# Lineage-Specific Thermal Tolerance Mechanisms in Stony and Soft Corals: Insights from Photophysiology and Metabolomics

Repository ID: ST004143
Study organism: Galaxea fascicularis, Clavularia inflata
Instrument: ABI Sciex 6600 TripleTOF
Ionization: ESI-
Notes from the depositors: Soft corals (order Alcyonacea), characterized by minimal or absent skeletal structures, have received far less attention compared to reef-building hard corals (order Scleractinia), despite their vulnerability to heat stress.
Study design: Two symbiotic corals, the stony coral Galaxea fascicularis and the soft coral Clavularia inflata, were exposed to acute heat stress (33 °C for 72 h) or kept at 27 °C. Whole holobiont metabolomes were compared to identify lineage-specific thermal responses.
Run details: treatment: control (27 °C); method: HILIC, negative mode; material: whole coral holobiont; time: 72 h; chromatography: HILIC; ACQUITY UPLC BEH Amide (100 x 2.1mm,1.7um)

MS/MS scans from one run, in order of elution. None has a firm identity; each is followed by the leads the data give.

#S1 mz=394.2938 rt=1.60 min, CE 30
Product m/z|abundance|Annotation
74.0262|5|
124.0057|21|
262.1620|25|
332.2961|100|C22H38NO- (CH2O3 lost)
346.2760|47|C22H36NO2- (CH4O2 lost)
364.2699|24|
364.2915|54|
394.2974|31|C23H40NO4- precursor
Interpretation: Likely formula C23H41NO4 ([M-H]-, ion C23H40NO4-). The spectrum may be mixed.

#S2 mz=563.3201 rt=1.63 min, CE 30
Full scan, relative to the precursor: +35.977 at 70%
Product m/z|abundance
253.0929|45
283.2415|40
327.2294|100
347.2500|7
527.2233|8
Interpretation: Best ion formula, uncertain: C31H47O9-. This scan alone may not settle the call. Much of the strong signal is not assigned to this ion.

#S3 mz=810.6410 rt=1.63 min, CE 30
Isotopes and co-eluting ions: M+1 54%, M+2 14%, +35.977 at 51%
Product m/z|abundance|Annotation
119.0349|1|C4H7O4-
355.3244|1|C25H41N-•
630.5632|1|
630.5883|3|
630.6281|1|
648.5890|2|C41H78NO4-
750.5167|1|
750.5612|1|C44H78O9-•
810.6471|100|C47H88NO9- precursor
Interpretation: Best ion formula, uncertain: C47H88NO9-. This scan alone may not settle the call.

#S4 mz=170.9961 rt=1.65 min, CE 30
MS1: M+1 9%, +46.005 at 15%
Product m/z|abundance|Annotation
59.0155|14|
96.9604|100|HO4S- (C3H6O2 lost)
170.9939|16|
Interpretation: Best ion formula, uncertain: C3H7O6S-.

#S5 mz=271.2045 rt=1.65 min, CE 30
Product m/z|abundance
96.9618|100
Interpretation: Best ion formula, uncertain: C19H27O-. Possibly formed in the source. Much of the strong signal is not assigned to this ion. The spectrum may be mixed.

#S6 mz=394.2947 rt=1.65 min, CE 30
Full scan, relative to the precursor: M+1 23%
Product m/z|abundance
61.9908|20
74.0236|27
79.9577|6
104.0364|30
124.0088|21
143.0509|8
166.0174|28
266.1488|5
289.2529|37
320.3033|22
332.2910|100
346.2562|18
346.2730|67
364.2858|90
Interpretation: Ion formula C23H40NO4-; adduct and structure open.

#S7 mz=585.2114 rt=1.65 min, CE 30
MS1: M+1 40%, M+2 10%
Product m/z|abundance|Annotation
481.2051|15|
509.1978|100|C33H25N4O2- (C2H4O3 lost)
509.2672|4|
541.2278|14|C34H29N4O3- (CO2 lost)
Interpretation: Best ion formula, uncertain: C35H29N4O5-.
Possible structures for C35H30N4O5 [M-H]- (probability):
  0.44 C=CC1=C(C)c2cc3[nH]c(cc4nc(c5c6[nH]c(cc1n2)c(C)c6C(=O)C5C(=O)OC)C(C=CC(=O)O)=C4C)c(C)c3C=C
  0.04 C=CC1=C(C)c2cc3[nH]c(c(C=CC4OO4)c3C)c3c4nc(cc5[nH]c(cc1n2)c(C)c5C=C)C(C)=C4C(=O)C3C(=O)OC
  0.52 not listed

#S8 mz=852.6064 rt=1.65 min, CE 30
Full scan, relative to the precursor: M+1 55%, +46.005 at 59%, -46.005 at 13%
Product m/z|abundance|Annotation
770.5937|4|
778.5728|100|C45H81NO7P- (C3H6O2 lost)
852.5960|5|
Interpretation: Best ion formula, uncertain: C48H87NO9P-.

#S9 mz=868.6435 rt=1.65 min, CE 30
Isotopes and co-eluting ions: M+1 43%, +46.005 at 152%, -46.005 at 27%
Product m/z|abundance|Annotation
764.5587|6|
778.6003|6|
794.5486|4|
794.5689|12|
808.6324|100|C47H86NO9- (C2H4O2 lost)
Interpretation: Best ion formula, uncertain: C49H90NO11-. This ion alone may not settle the call.

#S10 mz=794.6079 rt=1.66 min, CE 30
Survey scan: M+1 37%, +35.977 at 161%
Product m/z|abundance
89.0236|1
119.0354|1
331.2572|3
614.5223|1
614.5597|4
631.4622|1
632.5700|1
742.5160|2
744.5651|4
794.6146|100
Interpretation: Ion formula C46H84NO9-; adduct and structure open. This scan alone may not settle the call.

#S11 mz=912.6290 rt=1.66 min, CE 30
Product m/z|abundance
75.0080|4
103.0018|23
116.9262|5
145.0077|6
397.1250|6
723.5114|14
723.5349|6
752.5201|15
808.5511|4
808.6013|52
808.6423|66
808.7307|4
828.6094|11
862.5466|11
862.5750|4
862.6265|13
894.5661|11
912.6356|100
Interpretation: Best ion formula, uncertain: C50H91NO11P-. This ion alone may not settle the call.

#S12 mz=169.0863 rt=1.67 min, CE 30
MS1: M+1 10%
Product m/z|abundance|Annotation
41.0039|33|C2HO-
43.0196|96|C2H3O-
69.0328|100|
95.0510|31|C6H7O- (C3H6O2 lost)
97.0653|46|C6H9O- (C3H4O2 lost)
151.0747|39|
Interpretation: Ion formula C9H13O3-; adduct and structure open.

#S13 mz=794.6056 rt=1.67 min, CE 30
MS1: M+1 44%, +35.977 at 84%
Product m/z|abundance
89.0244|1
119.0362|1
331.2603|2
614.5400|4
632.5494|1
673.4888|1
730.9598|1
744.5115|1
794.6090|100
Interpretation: Best ion formula, uncertain: C46H85NO7P-. This ion alone may not settle the call.

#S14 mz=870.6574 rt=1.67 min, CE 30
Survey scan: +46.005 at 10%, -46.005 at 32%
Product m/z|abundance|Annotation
796.5834|5|
810.6466|100|C47H88NO9- (C2H4O2 lost)
Interpretation: Best ion formula, uncertain: C49H92NO11-.

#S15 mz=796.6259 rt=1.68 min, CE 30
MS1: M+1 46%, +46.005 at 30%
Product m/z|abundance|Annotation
161.0387|1|
179.0546|1|C6H11O6-
616.5576|5|C44H72O-•
634.5768|3|C40H76NO4-
782.6021|2|
794.0806|1|
796.6291|100|C46H86NO9- precursor
Interpretation: Likely formula C46H87NO9 ([M-H]-, ion C46H86NO9-).

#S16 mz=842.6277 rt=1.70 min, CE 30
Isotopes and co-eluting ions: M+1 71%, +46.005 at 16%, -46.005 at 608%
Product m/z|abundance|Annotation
602.5451|5|
768.5579|10|C43H78NO10- (C4H10O lost)
782.6125|100|C45H84NO9- (C2H4O2 lost)
790.5335|4|
796.6374|4|
Interpretation: Best ion formula, uncertain: C47H88NO11-.

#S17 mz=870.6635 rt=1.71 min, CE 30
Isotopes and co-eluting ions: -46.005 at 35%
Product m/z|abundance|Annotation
810.6479|100|C47H88NO9- (C2H4O2 lost)
Interpretation: Best ion formula, uncertain: C49H92NO11-.

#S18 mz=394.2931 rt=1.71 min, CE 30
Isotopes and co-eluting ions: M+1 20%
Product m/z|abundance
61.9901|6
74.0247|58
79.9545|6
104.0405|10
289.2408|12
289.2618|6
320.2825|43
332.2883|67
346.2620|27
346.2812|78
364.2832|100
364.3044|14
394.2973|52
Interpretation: Best ion formula, uncertain: C23H40NO4-. This scan alone may not settle the call.

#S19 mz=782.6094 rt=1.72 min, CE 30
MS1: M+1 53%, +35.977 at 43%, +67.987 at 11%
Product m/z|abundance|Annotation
119.0361|1|
179.0526|1|
301.2202|1|
602.5493|7|C39H72NO3-
620.5497|1|C35H74NO7-
620.5701|1|
748.5321|3|
780.1345|1|
782.6144|100|C45H84NO9- precursor
Interpretation: Likely formula C45H85NO9 ([M-H]-, ion C45H84NO9-). Likely class: Sphingolipids. This scan alone may not settle the call.

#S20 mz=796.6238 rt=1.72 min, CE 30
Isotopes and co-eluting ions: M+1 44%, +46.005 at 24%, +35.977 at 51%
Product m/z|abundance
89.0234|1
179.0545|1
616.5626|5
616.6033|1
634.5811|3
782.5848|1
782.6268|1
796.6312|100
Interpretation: A weak lead: HexCer 40:3;O3, C46H85NO9, [M-H]-. The selected precursor is its M+2 isotope peak.

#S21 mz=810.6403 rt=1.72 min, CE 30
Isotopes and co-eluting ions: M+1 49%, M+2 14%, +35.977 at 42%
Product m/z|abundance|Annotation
119.0346|1|C4H7O4-
179.0535|1|
630.5807|5|C41H76NO3-
648.5951|2|C41H78NO4-
796.6273|1|C46H86NO9- (CH2 lost)
808.0664|1|
810.6459|100|C47H88NO9- precursor
Interpretation: Probably HexCer 41:2;O3, C47H89NO9, as [M-H]-.

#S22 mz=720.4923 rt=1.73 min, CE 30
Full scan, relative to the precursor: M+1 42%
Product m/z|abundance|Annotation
257.2254|3|C19H29-
301.2173|36|C20H29O2-
436.2828|5|C21H43NO6P-
720.4991|100|C41H71NO7P- precursor
Interpretation: A weak lead: PE O-36:6, C41H72NO7P, [M-H]-.

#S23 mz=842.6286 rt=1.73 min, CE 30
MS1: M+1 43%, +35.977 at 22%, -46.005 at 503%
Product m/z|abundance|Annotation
768.5593|5|C43H78NO10- (C4H10O lost)
782.6159|100|C45H84NO9- (C2H4O2 lost)
796.6322|4|C46H86NO9- (CH2O2 lost)
Interpretation: Best ion formula, uncertain: C47H88NO11-.

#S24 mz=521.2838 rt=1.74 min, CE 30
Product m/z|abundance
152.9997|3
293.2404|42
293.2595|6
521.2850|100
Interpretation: Likely formula C25H47O9P ([M-H]-, ion C25H46O9P-). This scan alone may not settle the call.

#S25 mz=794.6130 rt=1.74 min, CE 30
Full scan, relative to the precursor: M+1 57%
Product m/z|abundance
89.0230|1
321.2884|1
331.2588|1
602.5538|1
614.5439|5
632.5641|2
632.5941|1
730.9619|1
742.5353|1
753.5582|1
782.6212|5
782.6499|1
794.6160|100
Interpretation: Ion formula C46H84NO9-; adduct and structure open. This scan alone may not settle the call.
